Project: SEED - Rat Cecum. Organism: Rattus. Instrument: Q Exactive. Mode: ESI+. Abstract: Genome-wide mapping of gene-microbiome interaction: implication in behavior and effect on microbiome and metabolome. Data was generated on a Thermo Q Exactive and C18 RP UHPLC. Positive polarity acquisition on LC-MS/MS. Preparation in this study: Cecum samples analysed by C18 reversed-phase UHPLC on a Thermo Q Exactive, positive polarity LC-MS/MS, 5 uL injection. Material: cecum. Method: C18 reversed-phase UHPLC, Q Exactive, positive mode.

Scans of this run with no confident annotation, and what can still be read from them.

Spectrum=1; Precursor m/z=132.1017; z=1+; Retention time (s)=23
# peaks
61.0110 <30>
69.0701 <25>
72.9373 <128>
86.0600 <29>
86.0964 <891> "C5H12N+"
87.0262 <61>
87.0552 <36>
87.0996 <30>
90.0548 <1000> "C3H8NO2+"
90.9031 <24>
90.9476 <53>
113.9635 <75>
114.0660 <26>
132.1017 <32> "precursor"
Call: Tentatively Leucine, CC(C)CC(N)C(=O)O or a related isomer (C6H13NO2, [M+H]+). Estimated probability 0.54.
Chance of each structure for C6H13NO2 [M+H]+: Leucine, CC(C)CC(N)C(=O)O (0.54); Isoleucine, CCC(C)C(N)C(=O)O (0.06); other (0.40)

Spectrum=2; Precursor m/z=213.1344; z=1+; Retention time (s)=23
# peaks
55.0546 <25> "C4H7+"
70.0653 <68> "C4H8N+"
71.0605 <7> "C3H7N2+"
82.0651 <77> "C5H8N+"
84.0811 <22> "C5H10N+"
87.0443 <9> "C4H7O2+"
95.0606 <17> "C5H7N2+"
96.0448 <16> "C5H6NO+"
100.0758 <7> "C5H10NO+"
101.0596 <39> "C5H9O2+"
110.0600 <8> "C6H8NO+"
110.0715 <8> "C5H8N3+"
113.0821 <61> "C4H9N4+"
114.0662 <42> "C4H8N3O+"
116.0705 <13>
123.0915 <24> "C7H11N2+"
125.0706 <30> "C6H9N2O+"
126.0550 <17> "C6H8NO2+"
152.0712 <14> "C8H10NO2+"
153.1025 <23> "C8H13N2O+"
166.0975 <8> "C8H12N3O+"
168.0660 <7>
168.1136 <8> "C8H14N3O+"
178.0980 <7> "C9H12N3O+"
194.0945 <10>
195.1253 <124>
196.1083 <68> "C9H14N3O2+"
213.1353 <1000> "precursor"
Call: Ion formula C9H17N4O2+; adduct and structure open. Estimated probability 0.98.

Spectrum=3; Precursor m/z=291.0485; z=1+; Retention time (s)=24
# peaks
53.0529 <38>
61.9618 <46>
70.0653 <106> "C4H8N+"
81.0334 <60> "C5H5O+"
84.0807 <389> "C5H10N+"
86.0962 <48>
110.0599 <50> "C6H8NO+"
110.0850 <44>
112.8680 <54>
116.0703 <66> "C5H10NO2+"
120.8915 <44>
125.0244 <44>
126.0553 <63> "C6H8NO2+"
128.0702 <91> "C6H10NO2+"
130.0862 <94>
132.0122 <60>
144.0651 <64> "C6H10NO3+"
146.0919 <52>
159.0277 <342>
174.0382 <404> "C4H6N4O4+•"
175.0015 <1000>
175.0232 <57>
200.1022 <54>
227.1361 <59>
246.2580 <46>
258.8623 <48>
291.0471 <100> "precursor"
Call: [M+K]+ of C10H12N4O4; best candidate, uncertain: Deoxyinosine, O=c1[nH]cnc2c1ncn2C1CC(O)C(CO)O1. Estimated probability 0.60.
Chance of each structure for C10H12N4O4 [M+K]+: Deoxyinosine, O=c1[nH]cnc2c1ncn2C1CC(O)C(CO)O1 (0.60); other (0.40)

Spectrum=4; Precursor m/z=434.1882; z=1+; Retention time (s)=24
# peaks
62.9107 <26>
62.9471 <25>
70.0653 <69> "C4H8N+"
72.0810 <222> "C4H10N+"
84.0807 <128> "C5H10N+"
88.1226 <28>
112.0390 <38> "C5H6NO2+"
127.0861 <140> "C6H11N2O+"
151.0871 <34> "C8H11N2O+"
159.0591 <31> "C6H11N2OS+"
169.0968 <400> "C8H13N2O2+"
201.0690 <227>
306.1314 <45>
317.1715 <37> "C15H29N2OS2+"
323.1574 <155> "C12H27N4O2S2+"
358.0683 <37>
416.1773 <42> "C17H30N5O3S2+"
434.1895 <1000> "precursor"
Call: Tentative composition C17H32N5O4S2+. Estimated probability 0.64.

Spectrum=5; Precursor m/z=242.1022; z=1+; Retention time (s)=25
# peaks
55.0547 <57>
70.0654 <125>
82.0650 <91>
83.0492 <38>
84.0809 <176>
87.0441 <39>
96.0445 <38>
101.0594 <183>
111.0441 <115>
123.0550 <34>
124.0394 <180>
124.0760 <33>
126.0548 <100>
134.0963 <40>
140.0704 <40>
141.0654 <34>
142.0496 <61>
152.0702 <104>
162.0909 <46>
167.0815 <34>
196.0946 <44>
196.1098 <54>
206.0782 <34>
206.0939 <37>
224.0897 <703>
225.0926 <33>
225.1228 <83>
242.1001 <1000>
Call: Low-mass fragments fit 152.0702 C8H10NO2+, 142.0496 C6H8NO3+, 140.0704 C7H10NO2+, 134.0963 C9H12N+, 126.0548 C6H8NO2+, 124.0394 C6H6NO2+, 111.0441 C6H7O2+, 101.0594 C5H9O2+, 96.0445 C5H6NO+, 87.0441 C4H7O2+, 84.0809 C5H10N+, 83.0492 C5H7O+, 82.0650 C5H8N+, 70.0654 C4H8N+, 55.0547 C4H7+. No confident formula. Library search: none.

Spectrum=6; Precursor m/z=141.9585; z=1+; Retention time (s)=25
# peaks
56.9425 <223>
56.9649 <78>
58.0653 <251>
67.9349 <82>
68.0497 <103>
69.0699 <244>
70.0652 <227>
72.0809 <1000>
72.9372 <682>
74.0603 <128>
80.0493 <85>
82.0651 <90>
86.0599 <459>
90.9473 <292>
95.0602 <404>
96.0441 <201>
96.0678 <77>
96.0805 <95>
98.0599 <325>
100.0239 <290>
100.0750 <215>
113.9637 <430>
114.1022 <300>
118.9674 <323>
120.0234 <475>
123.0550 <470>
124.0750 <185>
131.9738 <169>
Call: Probably not a sample metabolite as such: iron adduct ion, FeC3H4NO2+. A better scan would help confirm this. Estimated probability 0.94.

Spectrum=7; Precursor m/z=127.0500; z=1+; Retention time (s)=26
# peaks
55.0181 <9>
55.0546 <28> "C4H7+"
56.0497 <39> "C3H6N+"
58.0654 <11>
69.0336 <32> "C4H5O+"
70.0653 <25>
72.9373 <11>
81.0335 <36>
81.0447 <9>
82.0288 <11>
82.0652 <127>
84.0443 <254> "C4H6NO+"
84.0806 <38>
84.9596 <32>
85.0284 <11>
85.0477 <11>
86.9925 <10>
98.0597 <28>
99.0439 <10>
100.0242 <55>
100.0754 <13>
105.0029 <31>
108.0111 <12>
109.0285 <66>
109.0395 <76> "C5H5N2O+"
110.0234 <292> "C5H4NO2+"
118.0350 <11>
127.0498 <1000> "precursor"
Call: [M+H]+ of C5H6N2O2, probably Thymine, Cc1cnc(O)nc1O. Estimated probability 0.87.
Chance of each structure for C5H6N2O2 [M+H]+: Thymine, Cc1cnc(O)nc1O (0.87); other (0.13)

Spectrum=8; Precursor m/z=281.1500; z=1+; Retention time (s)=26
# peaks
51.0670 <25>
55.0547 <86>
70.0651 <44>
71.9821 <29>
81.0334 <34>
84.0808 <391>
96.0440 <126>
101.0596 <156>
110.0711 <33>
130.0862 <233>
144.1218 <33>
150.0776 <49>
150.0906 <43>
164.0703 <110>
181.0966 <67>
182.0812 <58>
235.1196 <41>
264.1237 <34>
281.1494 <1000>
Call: Tentative formulas, best first: C14H21N2O4+, score 0.61. The first would be C14H20N2O4 as [M+H]+. Under C14H21N2O4+: fragments: 264.1237 C14H18NO4+, 182.0812 C9H12NO3+, 181.0966 C9H13N2O2+, 164.0703 C9H10NO2+, 150.0906 C9H12NO+, 130.0862 C6H12NO2+, 101.0596 C5H9O2+, 96.0440 C5H6NO+, 84.0808 C5H10N+, 81.0334 C5H5O+, 70.0651 C4H8N+, 55.0547 C4H7+. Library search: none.

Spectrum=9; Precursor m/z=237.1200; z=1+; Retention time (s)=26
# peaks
55.0546 <195> "C4H7+"
58.0655 <435> "C3H8N+"
70.0654 <69> "C4H8N+"
72.0809 <227> "C4H10N+"
81.0333 <50> "C5H5O+"
83.0494 <48> "C5H7O+"
84.0809 <210> "C5H10N+"
101.0596 <222> "C5H9O2+"
101.1075 <85> "C5H13N2+"
106.9735 <38> "C3NaO3+"
120.0444 <47> "C7H6NO+"
132.0805 <56> "C9H10N+"
136.0750 <41> "C8H10NO+"
137.0704 <215> "C7H9N2O+"
138.0549 <186> "C7H8NO2+"
150.0547 <134> "C8H8NO2+"
150.0922 <38>
152.0704 <51> "C8H10NO2+"
164.0702 <51> "C9H10NO2+"
165.1383 <41>
176.0708 <154>
191.1191 <37>
192.0875 <451>
192.1020 <124>
202.1456 <41>
219.1129 <78>
220.0966 <153>
237.1212 <1000> "precursor"
Call: Likely formula C10H18N2O3 ([M+Na]+, ion C10H18N2NaO3+). Another ion of the same compound would help confirm this. Estimated probability 0.81.

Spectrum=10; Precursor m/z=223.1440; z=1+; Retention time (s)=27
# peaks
55.0546 <472> "C4H7+"
56.9652 <66>
59.0496 <56> "C3H7O+"
69.0341 <29>
70.0657 <43> "C4H8N+"
83.0491 <229> "C5H7O+"
84.0809 <68> "C5H10N+"
96.0444 <37> "C5H6NO+"
101.0596 <801> "C5H9O2+"
102.0638 <32>
107.9752 <29>
108.0443 <34>
123.0914 <871> "C7H11N2+"
124.0396 <190> "C6H6NO2+"
124.0760 <67> "C7H10NO+"
136.0763 <39> "C8H10NO+"
138.0554 <46> "C7H8NO2+"
150.0543 <32>
150.0917 <160> "C9H12NO+"
162.0920 <38> "C10H12NO+"
177.0551 <48>
178.0730 <36>
178.0864 <120> "C10H12NO2+"
201.0179 <43>
205.0967 <278>
206.0804 <62>
223.1430 <1000> "precursor"
Call: Tentative composition C12H19N2O2+. Estimated probability 0.64.

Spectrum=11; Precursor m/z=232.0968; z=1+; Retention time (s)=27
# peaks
70.0653 <21>
72.0810 <22>
84.0807 <43> "C5H10N+"
86.0599 <21>
86.0965 <21>
91.0541 <114> "C7H7+"
96.0442 <613> "C5H6NO+"
114.0660 <598>
115.0694 <36>
118.0859 <34>
119.0489 <104> "C8H7O+"
128.1067 <105>
137.0595 <1000> "C8H9O2+"
138.0629 <50>
232.0969 <386> "precursor"
Call: Tentative composition C13H14NO3+. Estimated probability 0.58.
Chance of each structure for C13H14NO3 [M]+: Oc1ccc[n+](CCc2ccc(O)c(O)c2)c1 (in silico) (0.18); other (0.82)

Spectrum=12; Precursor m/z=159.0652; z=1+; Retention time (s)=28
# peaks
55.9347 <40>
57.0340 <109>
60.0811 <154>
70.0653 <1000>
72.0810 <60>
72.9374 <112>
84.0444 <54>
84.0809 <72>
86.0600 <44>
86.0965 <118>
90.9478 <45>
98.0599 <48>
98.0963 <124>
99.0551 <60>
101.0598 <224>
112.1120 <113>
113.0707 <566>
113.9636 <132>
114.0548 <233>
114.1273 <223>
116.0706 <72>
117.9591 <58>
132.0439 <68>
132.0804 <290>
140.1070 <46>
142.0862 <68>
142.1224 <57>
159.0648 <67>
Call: Low-mass fragments fit 114.0548 C5H8NO2+, 113.0707 C5H9N2O+, 101.0598 C5H9O2+, 99.0551 C4H7N2O+, 84.0444 C4H6NO+, 57.0340 C3H5O+. No confident formula. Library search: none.

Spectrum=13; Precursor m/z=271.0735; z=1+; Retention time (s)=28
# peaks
55.0547 <40>
70.0652 <165> "C4H8N+"
84.0808 <187> "C5H10N+"
96.0442 <38>
101.0596 <141> "C5H9O2+"
110.0712 <52>
112.0757 <37>
114.0665 <34>
116.0706 <42> "C5H10NO2+"
127.0864 <56> "C6H11N2O+"
134.0598 <154> "C8H8NO+"
150.0547 <130> "C8H8NO2+"
152.0703 <1000> "C8H10NO2+"
155.0809 <46> "C7H11N2O2+"
163.0867 <62> "C9H11N2O+"
170.0800 <55> "C8H12NO3+"
175.0858 <37>
176.0938 <167> "C10H12N2O+•"
196.0957 <34>
206.0820 <40>
219.0757 <74> "C11H11N2O3+"
227.0852 <63> "C10H15N2O2S+"
231.0356 <30>
237.0861 <42> "C11H13N2O4+"
247.9670 <46>
253.1165 <38>
253.1545 <47>
271.0746 <272> "precursor"
Call: Tentative composition C11H15N2O4S+. Estimated probability 0.72.
Chance of each structure for C11H14N2O4S [M+H]+: Cc1ncc(CO)c(C2NC(C(=O)O)CS2)c1O (0.33); other (0.67)

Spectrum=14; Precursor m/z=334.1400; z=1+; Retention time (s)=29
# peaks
51.0041 <33>
57.0704 <32>
70.0654 <67> "C4H8N+"
71.9029 <34>
84.0809 <202> "C5H10N+"
90.0549 <220> "C3H8NO2+"
100.0214 <799>
100.0750 <71> "C5H10NO+"
101.0597 <229> "C5H9O2+"
114.0664 <41> "C4H8N3O+"
118.0861 <614> "C5H12NO2+"
121.0284 <81> "C7H5O2+"
129.1018 <57> "C6H13N2O+"
154.0324 <74>
157.0429 <67>
158.1046 <61>
171.0591 <42>
173.1281 <41>
182.0266 <51>
190.0867 <52> "C11H12NO2+"
199.0529 <517>
217.0640 <1000>
315.1162 <52>
316.1353 <164>
334.1385 <745> "precursor"
Call: Tentative composition C16H20N3O5+. A better scan would help confirm this. Estimated probability 0.70.

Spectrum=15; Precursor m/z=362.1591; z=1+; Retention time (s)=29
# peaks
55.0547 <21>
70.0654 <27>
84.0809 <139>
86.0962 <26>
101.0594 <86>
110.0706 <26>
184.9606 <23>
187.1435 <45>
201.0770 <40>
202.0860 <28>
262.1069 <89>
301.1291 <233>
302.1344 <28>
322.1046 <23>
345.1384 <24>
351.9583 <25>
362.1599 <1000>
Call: Low-mass fragments fit 110.0706 C5H8N3+, 101.0594 C5H9O2+, 86.0962 C5H12N+, 84.0809 C5H10N+, 70.0654 C4H8N+, 55.0547 C4H7+. No confident formula. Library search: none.

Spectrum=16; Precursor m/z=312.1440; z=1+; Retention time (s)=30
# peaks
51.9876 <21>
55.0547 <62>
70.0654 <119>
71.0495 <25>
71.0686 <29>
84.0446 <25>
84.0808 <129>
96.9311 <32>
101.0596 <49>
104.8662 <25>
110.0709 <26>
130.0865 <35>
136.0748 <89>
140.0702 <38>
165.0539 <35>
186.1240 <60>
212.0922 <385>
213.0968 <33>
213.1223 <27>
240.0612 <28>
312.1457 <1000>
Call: Tentative formulas, best first: C15H22NO6+, score 0.62. Under C15H22NO6+: main product ions: 212.0922 C10H14NO4+, 165.0539 C9H9O3+, 140.0702 C7H10NO2+, 136.0748 C8H10NO+, 130.0865 C6H12NO2+, 101.0596 C5H9O2+, 84.0808 C5H10N+, 84.0446 C4H6NO+, 71.0495 C4H7O+, 70.0654 C4H8N+, 55.0547 C4H7+. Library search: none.

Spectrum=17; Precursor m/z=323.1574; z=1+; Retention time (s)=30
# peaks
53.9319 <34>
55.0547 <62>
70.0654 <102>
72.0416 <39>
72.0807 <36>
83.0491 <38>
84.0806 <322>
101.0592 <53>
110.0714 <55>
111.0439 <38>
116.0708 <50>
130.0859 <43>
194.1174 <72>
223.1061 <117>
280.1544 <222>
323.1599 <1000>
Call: Low-mass fragments fit 130.0859 C6H12NO2+, 116.0708 C5H10NO2+, 111.0439 C6H7O2+, 110.0714 C5H8N3+, 84.0806 C5H10N+, 83.0491 C5H7O+, 72.0807 C4H10N+, 70.0654 C4H8N+, 55.0547 C4H7+. No confident formula. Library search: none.

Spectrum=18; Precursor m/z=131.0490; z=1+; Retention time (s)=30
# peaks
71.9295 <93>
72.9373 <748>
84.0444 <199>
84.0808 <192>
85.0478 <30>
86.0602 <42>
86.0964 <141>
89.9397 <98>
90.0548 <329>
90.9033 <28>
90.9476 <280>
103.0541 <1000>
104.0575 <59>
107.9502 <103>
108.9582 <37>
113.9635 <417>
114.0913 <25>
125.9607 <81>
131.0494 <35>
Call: Precursor loses CO to 103.0541. Low-mass fragments fit 103.0541 C8H7+, 84.0808 C5H10N+. No confident formula. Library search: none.

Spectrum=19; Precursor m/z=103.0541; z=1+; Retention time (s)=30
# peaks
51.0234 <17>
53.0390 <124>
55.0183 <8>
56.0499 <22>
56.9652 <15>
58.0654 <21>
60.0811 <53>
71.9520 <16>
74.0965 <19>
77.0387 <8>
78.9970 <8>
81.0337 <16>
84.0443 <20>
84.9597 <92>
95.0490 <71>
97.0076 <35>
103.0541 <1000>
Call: Ion formula C8H7+; adduct and structure open. A better scan would help confirm this.
